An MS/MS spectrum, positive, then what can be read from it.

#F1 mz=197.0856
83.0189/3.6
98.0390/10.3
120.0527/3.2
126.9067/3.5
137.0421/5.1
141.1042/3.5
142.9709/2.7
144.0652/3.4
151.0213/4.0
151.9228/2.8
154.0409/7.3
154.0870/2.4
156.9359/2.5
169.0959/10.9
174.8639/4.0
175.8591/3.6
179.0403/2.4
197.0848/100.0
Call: No annotation. Eluted at 355 s.

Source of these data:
Acquired on: maXis
Study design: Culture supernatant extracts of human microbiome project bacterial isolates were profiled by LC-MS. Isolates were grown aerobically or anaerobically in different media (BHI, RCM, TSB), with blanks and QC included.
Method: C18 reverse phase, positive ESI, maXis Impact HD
Run type: blank
Data set: HMP cultures full set
